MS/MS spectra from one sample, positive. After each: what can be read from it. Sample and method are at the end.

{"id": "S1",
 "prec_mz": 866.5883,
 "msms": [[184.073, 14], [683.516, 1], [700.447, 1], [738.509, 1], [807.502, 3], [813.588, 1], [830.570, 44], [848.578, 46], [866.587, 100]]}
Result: A weak lead: PC 40:6;O2, C48H84NO10P, [M+H]+. It comes off at 246 s.
Fragment ions: m/z 184.073 C5H15NO4P+; m/z 830.570 C48H81NO8P+ loss of 2 H2O; m/z 848.578 C48H83NO9P+ loss of H2O; m/z 866.587 precursor

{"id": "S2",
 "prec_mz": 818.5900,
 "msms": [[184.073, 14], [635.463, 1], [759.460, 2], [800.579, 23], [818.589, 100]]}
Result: C44H85NO10P+; most likely C44H84NO10P as [M+H]+. No structure assigned. A better scan would help confirm this. It comes off at 249 s.
Fragment ions: m/z 184.073 C5H15NO4P+; m/z 635.463 C34H68O8P+ loss of C10H17NO2; m/z 800.579 C44H83NO9P+ loss of H2O; m/z 818.589 precursor

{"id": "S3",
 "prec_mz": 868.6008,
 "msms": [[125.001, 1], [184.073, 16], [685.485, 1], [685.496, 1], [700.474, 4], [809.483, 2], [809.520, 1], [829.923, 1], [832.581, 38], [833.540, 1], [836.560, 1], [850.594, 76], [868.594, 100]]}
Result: Mass differences fit H2O to 850.594, 2 H2O to 832.581. No confident formula. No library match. It comes off at 259 s.

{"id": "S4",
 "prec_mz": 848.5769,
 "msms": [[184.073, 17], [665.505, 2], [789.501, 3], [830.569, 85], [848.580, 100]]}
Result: Likely the lipid PC 40:7;O (C48H82NO9P, [M+H]+). A better scan would help confirm this. It comes off at 272 s.
Fragment ions: m/z 184.073 C5H15NO4P+; m/z 830.569 C48H81NO8P+ loss of H2O; m/z 848.580 precursor

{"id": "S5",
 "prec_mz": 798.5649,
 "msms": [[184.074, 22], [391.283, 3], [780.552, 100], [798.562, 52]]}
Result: C44H81NO9P+; most likely C44H80NO9P as [M+H]+. No structure assigned. Class: Glycerophospholipids. It comes off at 275 s.
Fragment ions: m/z 184.074 C5H15NO4P+; m/z 780.552 C44H79NO8P+ loss of H2O; m/z 798.562 precursor

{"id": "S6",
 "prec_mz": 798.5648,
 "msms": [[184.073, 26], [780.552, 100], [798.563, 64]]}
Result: C44H81NO9P+; most likely C44H80NO9P as [M+H]+. No structure assigned. It comes off at 287 s.
Fragment ions: m/z 184.073 C5H15NO4P+; m/z 780.552 C44H79NO8P+ loss of H2O; m/z 798.563 precursor

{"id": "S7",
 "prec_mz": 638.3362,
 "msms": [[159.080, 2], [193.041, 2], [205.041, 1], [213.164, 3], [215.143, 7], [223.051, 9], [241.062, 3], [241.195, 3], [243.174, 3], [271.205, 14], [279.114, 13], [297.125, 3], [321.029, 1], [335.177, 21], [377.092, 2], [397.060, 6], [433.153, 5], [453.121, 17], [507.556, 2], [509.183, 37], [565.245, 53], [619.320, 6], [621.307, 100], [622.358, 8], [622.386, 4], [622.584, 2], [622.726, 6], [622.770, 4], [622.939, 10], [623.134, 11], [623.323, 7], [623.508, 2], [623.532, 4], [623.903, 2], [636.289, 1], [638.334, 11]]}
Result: Best ion formula, uncertain: C33H54NO7P2+. It comes off at 288 s.
Chance of each structure for C33H50O7P2 [M+NH4]+: CC(C)(C)c1ccc(OP2OCC3(CO2)COP(=O)(Oc2ccc(C(C)(C)C)cc2C(C)(C)C)OC3)c(C(C)(C)C)c1, p=38%; something else, p=62%
Fragment ions: m/z 215.143 C15H19O+; m/z 223.051 C11H12O3P+; m/z 271.205 C19H27O+; m/z 397.060 C17H19O7P2+; m/z 433.153 C19H31O7P2+; m/z 453.121 C21H27O7P2+ loss of C12H27N; m/z 509.183 C25H35O7P2+ loss of C8H19N; m/z 565.245 C29H43O7P2+ loss of C4H11N; m/z 621.307 C33H51O7P2+ loss of NH3; m/z 638.334 precursor

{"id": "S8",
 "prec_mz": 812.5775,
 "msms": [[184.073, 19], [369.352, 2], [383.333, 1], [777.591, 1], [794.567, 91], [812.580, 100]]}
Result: C45H83NO9P+; most likely C45H82NO9P as [M+H]+. No structure assigned. A better scan would help confirm this. It comes off at 308 s.
Fragment ions: m/z 184.073 C5H15NO4P+; m/z 794.567 C45H81NO8P+ loss of H2O; m/z 812.580 precursor

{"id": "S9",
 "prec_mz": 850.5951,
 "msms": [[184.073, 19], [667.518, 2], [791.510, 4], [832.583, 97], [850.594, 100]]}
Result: Likely the lipid PC 40:6;O (C48H84NO9P, [M+H]+). It comes off at 313 s.
Fragment ions: m/z 184.073 C5H15NO4P+; m/z 832.583 C48H83NO8P+ loss of H2O; m/z 850.594 precursor

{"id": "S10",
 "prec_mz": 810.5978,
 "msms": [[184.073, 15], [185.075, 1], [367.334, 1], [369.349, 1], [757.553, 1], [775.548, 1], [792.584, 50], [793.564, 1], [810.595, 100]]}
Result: Best ion formula, uncertain: C46H85NO8P+. It comes off at 316 s.

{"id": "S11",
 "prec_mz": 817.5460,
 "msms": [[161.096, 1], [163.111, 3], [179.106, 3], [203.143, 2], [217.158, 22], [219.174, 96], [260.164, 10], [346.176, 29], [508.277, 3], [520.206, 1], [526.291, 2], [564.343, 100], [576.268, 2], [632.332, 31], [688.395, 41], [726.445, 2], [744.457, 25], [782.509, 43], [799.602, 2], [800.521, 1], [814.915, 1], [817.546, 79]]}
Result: C48H73N4O7+; most likely C48H69N3O7 as [M+NH4]+. No structure assigned. Class: Benzene and substituted derivatives. It comes off at 319 s.
Chance of each structure for C48H69N3O7 [M+NH4]+: CC(C)(C)c1cc(Cn2c(=O)n(Cc3cc(C(C)(C)C)c(O)c(C(C)(C)C)c3)c(=O)n(C(O)c3cc(C(C)(C)C)c(O)c(C(C)(C)C)c3)c2=O)cc(C(C)(C)C)c1O (in silico), p=12%; CC(C)(C)c1cc(Cn2c(=O)n(Cc3cc(C(C)(C)C)c(O)c(C(C)(C)C)c3)c(=O)n(Cc3cc(C(C)(C)C)c(O)c(C(C)(C)CO)c3)c2=O)cc(C(C)(C)C)c1O (in silico), p=4%; something else, p=84%
Fragment ions: m/z 217.158 C15H21O+; m/z 219.174 C15H23O+; m/z 260.164 C16H22NO2+; m/z 346.176 C18H24N3O4+; m/z 564.343 C33H46N3O5+; m/z 632.332 C36H46N3O7+ loss of C12H27N; m/z 688.395 C40H54N3O7+ loss of C8H19N; m/z 744.457 C44H62N3O7+ loss of C4H11N; m/z 782.509 C48H68N3O6+ loss of H2O + NH3; m/z 817.546 precursor

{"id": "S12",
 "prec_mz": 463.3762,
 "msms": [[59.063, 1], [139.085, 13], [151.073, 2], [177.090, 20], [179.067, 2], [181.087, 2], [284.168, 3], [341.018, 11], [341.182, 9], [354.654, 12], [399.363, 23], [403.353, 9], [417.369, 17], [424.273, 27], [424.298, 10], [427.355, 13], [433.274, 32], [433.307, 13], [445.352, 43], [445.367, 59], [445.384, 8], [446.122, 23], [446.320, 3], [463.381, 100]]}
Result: Best ion formula, uncertain: C29H51O4+. It comes off at 322 s.

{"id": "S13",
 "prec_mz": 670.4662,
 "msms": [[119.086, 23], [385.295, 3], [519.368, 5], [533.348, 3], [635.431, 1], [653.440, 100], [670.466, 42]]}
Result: C40H64NO7+; most likely C40H60O7 as [M+NH4]+. No structure assigned. It comes off at 325 s.
Chance of each structure for C40H60O7 [M+NH4]+: CCCCCCCCCCCCCCCCCC(=O)OCC(O)C1OC(c2ccc(C)cc2)OC2COC(c3ccc(C)cc3)OC21, p=30%; CCCCCCCCCCCCCCCCCC(=O)OCC(O)C1OC(c2ccc(C)c(C)c2)OC2COC(c3ccccc3)OC21 (in silico), p=3%; CCCCCCCCCCCCCCCC(=O)OCC(O)C1OC(c2ccc(CC)cc2)OC2COC(c3ccc(CC)cc3)OC21 (in silico), p=3%; something else, p=64%
Fragment ions: m/z 119.086 C9H11+; m/z 519.368 C31H51O6+ loss of C9H13NO; m/z 653.440 C40H61O7+ loss of NH3; m/z 670.466 precursor

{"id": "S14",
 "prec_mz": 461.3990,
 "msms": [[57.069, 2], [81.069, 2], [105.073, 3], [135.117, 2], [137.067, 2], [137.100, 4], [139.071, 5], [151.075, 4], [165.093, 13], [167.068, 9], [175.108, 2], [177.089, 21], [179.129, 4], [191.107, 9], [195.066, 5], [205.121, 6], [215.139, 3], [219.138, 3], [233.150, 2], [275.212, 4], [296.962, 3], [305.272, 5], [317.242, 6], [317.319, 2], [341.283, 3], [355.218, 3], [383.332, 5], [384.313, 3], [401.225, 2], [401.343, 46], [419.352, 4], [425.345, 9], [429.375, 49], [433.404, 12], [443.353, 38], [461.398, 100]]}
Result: Best ion formula, uncertain: C30H53O3+. A better scan would help confirm this. It comes off at 330 s.
Fragment ions: m/z 57.069 C4H9+; m/z 135.117 C10H15+; m/z 151.075 C9H11O2+; m/z 191.107 C12H15O2+; m/z 219.138 C14H19O2+; m/z 383.332 C27H43O+ loss of C3H10O2; m/z 401.343 C27H45O2+ loss of C3H8O; m/z 419.352 C27H47O3+ loss of C3H6; m/z 429.375 C29H49O2+ loss of CH4O; m/z 433.404 C29H53O2+ loss of CO; m/z 461.398 precursor

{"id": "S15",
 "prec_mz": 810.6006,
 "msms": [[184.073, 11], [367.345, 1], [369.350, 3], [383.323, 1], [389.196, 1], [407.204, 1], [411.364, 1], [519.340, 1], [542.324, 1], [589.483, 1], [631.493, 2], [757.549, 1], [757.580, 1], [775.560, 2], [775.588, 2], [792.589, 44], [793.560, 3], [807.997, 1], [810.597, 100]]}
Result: Best ion formula, uncertain: C46H85NO8P+. Class: Glycerophospholipids. It comes off at 331 s.
Fragment ions: m/z 184.073 C5H15NO4P+; m/z 369.350 C27H45+; m/z 775.560 C46H80O7P+ loss of H2O + NH3; m/z 792.589 C46H83NO7P+ loss of H2O; m/z 810.597 precursor

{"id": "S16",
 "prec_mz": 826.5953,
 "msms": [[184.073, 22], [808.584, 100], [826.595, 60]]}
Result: C46H85NO9P+; most likely C46H84NO9P as [M+H]+. No structure assigned. It comes off at 331 s.
Fragment ions: m/z 184.073 C5H15NO4P+; m/z 808.584 C46H83NO8P+ loss of H2O; m/z 826.595 precursor

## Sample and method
Source: Rattus norvegicus
Study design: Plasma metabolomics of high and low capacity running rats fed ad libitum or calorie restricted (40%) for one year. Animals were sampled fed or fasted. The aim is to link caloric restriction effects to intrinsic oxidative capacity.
Sample: method: reversed phase LC-QTOF; feeding state: Fast; time: 52 weeks of diet; genotype: high capacity runner; treatment: ad libitum feeding; material: plasma
Title: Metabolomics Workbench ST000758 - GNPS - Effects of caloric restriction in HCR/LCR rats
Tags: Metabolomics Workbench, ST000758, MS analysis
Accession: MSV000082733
